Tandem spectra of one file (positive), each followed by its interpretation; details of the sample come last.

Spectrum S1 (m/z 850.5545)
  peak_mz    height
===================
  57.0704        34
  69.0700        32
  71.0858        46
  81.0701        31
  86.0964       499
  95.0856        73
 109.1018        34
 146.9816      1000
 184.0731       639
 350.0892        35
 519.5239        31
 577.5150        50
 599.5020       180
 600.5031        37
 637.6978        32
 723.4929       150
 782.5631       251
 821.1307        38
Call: No annotation. RT 8.8 min.

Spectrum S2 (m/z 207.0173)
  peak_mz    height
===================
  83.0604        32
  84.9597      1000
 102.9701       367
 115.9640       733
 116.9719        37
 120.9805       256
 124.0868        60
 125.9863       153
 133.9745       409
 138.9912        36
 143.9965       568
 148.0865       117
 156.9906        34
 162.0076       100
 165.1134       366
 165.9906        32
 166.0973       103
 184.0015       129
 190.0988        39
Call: Likely inorganic or metal-containing ion. RT 8.9 min.

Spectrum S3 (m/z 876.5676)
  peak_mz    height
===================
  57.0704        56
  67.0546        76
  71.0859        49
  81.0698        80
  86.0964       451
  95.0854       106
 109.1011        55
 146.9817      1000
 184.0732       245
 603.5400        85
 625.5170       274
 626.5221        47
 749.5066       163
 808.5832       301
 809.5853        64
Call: Unknown. RT 9.0 min.

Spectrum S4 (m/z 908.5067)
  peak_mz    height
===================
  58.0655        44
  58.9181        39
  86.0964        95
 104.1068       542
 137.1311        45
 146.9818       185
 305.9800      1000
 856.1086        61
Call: Unassigned. RT 9.0 min.

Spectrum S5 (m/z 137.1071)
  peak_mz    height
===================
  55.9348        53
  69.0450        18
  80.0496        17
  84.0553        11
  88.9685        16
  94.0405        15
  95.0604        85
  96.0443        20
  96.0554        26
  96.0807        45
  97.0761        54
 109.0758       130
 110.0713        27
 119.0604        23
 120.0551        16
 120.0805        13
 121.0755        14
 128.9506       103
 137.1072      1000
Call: Best ion formula, uncertain: C8H13N2+. RT 9.0 min.
Peak formulas, by exact mass: m/z 137.1072 precursor; m/z 121.0755 C7H9N2+; m/z 120.0805 C8H10N+; m/z 109.0758 C6H9N2+; m/z 97.0761 C5H9N2+; m/z 96.0807 C6H10N+; m/z 95.0604 C5H7N2+; m/z 80.0496 C5H6N+; m/z 69.0450 C3H5N2+

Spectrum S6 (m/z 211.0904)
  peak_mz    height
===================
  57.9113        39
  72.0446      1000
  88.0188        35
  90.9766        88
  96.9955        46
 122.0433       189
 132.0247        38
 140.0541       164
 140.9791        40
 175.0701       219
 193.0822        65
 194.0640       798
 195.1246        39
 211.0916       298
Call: Mass differences fit NH3 to 194.0640, 2 H2O to 175.0701. Candidate ion formulas, none certain: C10H15N2OS+ (38% of fragment height). RT 9.1 min.

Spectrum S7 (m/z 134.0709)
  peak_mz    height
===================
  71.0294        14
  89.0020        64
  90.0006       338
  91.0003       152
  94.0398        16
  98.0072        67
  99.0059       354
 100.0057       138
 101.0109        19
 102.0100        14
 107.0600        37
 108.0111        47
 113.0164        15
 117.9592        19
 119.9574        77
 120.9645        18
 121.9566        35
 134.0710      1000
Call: Ion formula C7H8N3+; adduct and structure open. A better scan would help confirm this. RT 9.2 min.

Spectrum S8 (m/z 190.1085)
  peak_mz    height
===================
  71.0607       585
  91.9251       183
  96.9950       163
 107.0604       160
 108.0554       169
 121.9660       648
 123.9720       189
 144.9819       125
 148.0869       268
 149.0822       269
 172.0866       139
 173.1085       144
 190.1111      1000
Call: Unknown. RT 9.2 min.

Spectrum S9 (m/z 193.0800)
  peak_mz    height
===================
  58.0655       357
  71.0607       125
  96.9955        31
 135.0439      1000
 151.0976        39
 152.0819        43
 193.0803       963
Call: Not annotated. RT 9.4 min.

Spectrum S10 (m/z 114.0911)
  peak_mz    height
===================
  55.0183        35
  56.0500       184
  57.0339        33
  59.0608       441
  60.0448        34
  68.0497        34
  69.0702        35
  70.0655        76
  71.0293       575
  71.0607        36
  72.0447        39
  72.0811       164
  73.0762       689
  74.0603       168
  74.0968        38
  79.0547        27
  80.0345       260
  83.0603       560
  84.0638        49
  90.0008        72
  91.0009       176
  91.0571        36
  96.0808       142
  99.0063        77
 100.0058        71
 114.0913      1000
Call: Likely formula C6H11NO ([M+H]+, ion C6H12NO+). Some main peaks are unassigned, so the spectrum may be mixed. RT 9.5 min.

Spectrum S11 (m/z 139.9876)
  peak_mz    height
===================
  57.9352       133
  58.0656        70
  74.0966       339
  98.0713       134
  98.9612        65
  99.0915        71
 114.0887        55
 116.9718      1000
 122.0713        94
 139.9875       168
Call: Probably not a sample metabolite as such: nickel adduct ion, NiC4H6N2+. RT 9.5 min.

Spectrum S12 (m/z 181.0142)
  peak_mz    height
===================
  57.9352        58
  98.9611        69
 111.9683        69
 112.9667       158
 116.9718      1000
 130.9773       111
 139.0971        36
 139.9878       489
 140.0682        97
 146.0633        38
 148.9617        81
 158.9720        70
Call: Likely inorganic or metal-containing ion. RT 9.5 min.

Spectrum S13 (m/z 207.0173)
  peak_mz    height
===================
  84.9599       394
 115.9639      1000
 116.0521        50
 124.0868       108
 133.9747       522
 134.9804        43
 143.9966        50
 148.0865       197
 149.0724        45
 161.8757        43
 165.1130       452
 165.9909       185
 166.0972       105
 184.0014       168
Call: No confident match or formula. RT 9.5 min.

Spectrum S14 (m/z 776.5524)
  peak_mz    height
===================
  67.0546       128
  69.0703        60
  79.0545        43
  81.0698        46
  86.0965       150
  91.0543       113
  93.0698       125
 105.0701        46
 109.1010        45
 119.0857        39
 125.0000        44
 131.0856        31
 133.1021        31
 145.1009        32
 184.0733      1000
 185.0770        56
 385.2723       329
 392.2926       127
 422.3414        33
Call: Unknown. RT 9.5 min.

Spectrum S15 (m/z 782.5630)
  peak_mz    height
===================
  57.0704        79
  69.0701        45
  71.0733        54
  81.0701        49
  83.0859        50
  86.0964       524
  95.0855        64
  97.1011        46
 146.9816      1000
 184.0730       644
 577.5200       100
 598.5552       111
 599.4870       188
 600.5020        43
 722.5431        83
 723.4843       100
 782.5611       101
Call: Likely formula C42H82NO8P ([M+Na]+, ion C42H82NNaO8P+). Class: Glycerophospholipids. RT 9.6 min.
Peak formulas, by exact mass: m/z 782.5611 precursor; m/z 722.5431 C40H78NNaO6P+; m/z 577.5200 C37H69O4+; m/z 146.9816 C2H5NaO4P+; m/z 97.1011 C7H13+; m/z 95.0855 C7H11+; m/z 86.0964 C5H12N+; m/z 83.0859 C6H11+; m/z 81.0701 C6H9+; m/z 69.0701 C5H9+; m/z 57.0704 C4H9+

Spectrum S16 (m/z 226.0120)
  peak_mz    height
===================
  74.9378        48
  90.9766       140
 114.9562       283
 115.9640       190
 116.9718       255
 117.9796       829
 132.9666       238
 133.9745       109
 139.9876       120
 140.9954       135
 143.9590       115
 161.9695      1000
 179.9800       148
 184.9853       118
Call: Likely inorganic or metal-containing ion. RT 9.6 min.

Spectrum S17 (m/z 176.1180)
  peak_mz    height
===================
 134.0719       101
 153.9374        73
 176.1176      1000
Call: Likely formula C10H13N3 ([M+H]+, ion C10H14N3+). A better scan would help confirm this. RT 9.7 min.
Peak formulas, by exact mass: m/z 176.1176 precursor; m/z 134.0719 C7H8N3+
Ranked candidates for C10H13N3 [M+H]+: 2,4,5-trimethyl-5,6-dihydropyrido[2,3-d]pyrimidine, Cc1nc(C)c2c(n1)N=CCC2C: 11%; 8-propan-2-yl-3,4-dihydropyrido[2,3-b]pyrazine, CC(C)c1ccnc2c1N=CCN2: 6%; 5-(3,4-dihydro-2H-pyrrol-5-yl)-6-methylpyridin-2-amine, Cc1nc(N)ccc1C1=NCCC1: 5%; something else: 78%

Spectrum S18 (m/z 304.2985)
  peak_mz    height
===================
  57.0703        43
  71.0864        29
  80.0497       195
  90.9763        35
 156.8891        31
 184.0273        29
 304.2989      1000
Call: [M]+ of C21H38N; probably Cetylpyridinium, CCCCCCCCCCCCCCCC[n+]1ccccc1 or a near isomer. Class: Pyridines and derivatives. RT 9.8 min.
Peak formulas, by exact mass: m/z 304.2989 precursor; m/z 80.0497 C5H6N+; m/z 71.0864 C5H11+; m/z 57.0703 C4H9+
Ranked candidates for C21H38N [M]+: Cetylpyridinium, CCCCCCCCCCCCCCCC[n+]1ccccc1: 78%; something else: 22%

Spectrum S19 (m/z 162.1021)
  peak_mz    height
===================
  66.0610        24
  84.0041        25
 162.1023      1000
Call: Ion formula C9H12N3+; adduct and structure open. A better scan would help confirm this. RT 9.9 min.

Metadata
Sample origin: Homo sapiens
Acquired on: Q Exactive
Study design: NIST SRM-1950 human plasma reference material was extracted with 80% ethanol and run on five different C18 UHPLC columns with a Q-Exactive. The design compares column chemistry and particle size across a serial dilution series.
Extract: 80% ethanol
Material: serum (NIST SRM 1950)
Dose: dilution factor 125
Method: Luna 1.6 um C18 PS
Study: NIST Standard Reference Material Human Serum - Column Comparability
